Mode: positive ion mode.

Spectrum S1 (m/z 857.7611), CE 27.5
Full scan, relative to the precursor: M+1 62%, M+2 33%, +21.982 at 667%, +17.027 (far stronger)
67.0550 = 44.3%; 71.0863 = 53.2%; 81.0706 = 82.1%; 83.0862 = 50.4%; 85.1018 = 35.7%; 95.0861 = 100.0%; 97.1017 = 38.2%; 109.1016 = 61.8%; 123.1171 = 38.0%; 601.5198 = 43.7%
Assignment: C55H101O6+; most likely C55H100O6 as [M+H]+. No structure assigned. Observed at 1244 s.
Annotated peaks: 67.0550: C5H7+ | 71.0863: C5H11+ | 81.0706: C6H9+ | 83.0862: C6H11+ | 85.1018: C6H13+ | 95.0861: C7H11+ | 97.1017: C7H13+ | 109.1016: C8H13+ | 601.5198: C39H69O4+

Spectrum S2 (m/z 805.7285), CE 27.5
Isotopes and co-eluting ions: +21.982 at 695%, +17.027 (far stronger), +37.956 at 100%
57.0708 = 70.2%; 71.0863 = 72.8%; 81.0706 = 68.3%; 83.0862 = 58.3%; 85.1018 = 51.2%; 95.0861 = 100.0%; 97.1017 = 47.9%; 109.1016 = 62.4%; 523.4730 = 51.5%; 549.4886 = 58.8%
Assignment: Best ion formula, uncertain: C51H97O6+. Observed at 1240 s.
Annotated peaks: 57.0708: C4H9+ | 71.0863: C5H11+ | 81.0706: C6H9+ | 83.0862: C6H11+ | 85.1018: C6H13+ | 95.0861: C7H11+ | 97.1017: C7H13+ | 109.1016: C8H13+ | 523.4730: C33H63O4+ | 549.4886: C35H65O4+

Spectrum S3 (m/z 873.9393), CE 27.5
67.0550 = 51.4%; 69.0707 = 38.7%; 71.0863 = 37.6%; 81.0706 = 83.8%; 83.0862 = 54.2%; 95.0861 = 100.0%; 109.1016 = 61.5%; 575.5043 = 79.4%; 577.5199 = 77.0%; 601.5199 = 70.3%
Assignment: By mass alone: 109.1016 C8H13+, 95.0861 C7H11+, 83.0862 C6H11+, 81.0706 C6H9+, 71.0863 C5H11+, 69.0707 C5H9+, 67.0550 C5H7+. The spectrum may be mixed. Observed at 1237 s.

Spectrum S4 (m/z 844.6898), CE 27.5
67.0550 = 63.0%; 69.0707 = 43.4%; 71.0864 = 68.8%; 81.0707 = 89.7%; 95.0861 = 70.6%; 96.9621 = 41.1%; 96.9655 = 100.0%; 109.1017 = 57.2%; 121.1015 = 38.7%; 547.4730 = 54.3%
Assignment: By mass alone: 109.1017 C8H13+, 95.0861 C7H11+, 81.0707 C6H9+, 71.0864 C5H11+, 69.0707 C5H9+, 67.0550 C5H7+. Observed at 1240 s.

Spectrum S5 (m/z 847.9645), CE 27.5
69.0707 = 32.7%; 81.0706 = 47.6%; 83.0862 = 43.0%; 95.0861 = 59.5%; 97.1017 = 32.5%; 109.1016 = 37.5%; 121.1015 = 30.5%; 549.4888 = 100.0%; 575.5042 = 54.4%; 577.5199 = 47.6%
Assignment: By mass alone: 109.1016 C8H13+, 97.1017 C7H13+, 95.0861 C7H11+, 83.0862 C6H11+, 81.0706 C6H9+, 69.0707 C5H9+. The spectrum may be mixed. Observed at 1238 s.

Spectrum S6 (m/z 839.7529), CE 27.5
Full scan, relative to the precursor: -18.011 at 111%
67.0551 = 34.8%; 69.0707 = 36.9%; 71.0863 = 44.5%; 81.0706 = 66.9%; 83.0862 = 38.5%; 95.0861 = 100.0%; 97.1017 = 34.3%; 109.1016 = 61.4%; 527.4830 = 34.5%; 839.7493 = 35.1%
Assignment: By mass alone: 109.1016 C8H13+, 97.1017 C7H13+, 95.0861 C7H11+, 83.0862 C6H11+, 81.0706 C6H9+, 71.0863 C5H11+, 69.0707 C5H9+, 67.0551 C5H7+. Observed at 1241 s.

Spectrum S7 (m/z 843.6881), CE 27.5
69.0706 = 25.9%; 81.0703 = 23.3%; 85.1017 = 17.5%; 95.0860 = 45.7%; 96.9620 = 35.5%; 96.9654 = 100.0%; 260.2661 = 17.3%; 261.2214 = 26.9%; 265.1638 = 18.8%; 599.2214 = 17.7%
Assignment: By mass alone: 95.0860 C7H11+, 85.1017 C6H13+, 81.0703 C6H9+, 69.0706 C5H9+. Observed at 1240 s.

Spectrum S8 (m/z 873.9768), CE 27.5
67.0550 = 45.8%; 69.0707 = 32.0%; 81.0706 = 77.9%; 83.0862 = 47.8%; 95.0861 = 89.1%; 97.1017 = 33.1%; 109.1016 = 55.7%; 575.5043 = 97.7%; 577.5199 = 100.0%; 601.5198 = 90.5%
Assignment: By mass alone: 109.1016 C8H13+, 97.1017 C7H13+, 95.0861 C7H11+, 83.0862 C6H11+, 81.0706 C6H9+, 69.0707 C5H9+, 67.0550 C5H7+. The spectrum may be mixed. Observed at 1243 s.

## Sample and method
Organism or sample type: Homo sapiens
Acquired on: Thermo Q Exactive Orbitrap
Study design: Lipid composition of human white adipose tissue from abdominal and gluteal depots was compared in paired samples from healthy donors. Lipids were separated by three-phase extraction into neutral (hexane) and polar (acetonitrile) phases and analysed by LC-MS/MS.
Sample metadata: material: adipose tissue; clinical group: healthy; extract: hexane phase (neutral lipids); sample source: Abdominal WAT; chromatography: Reversed phase; Thermo Accucore C18 (150 x 2.1mm,2.6um)
Project: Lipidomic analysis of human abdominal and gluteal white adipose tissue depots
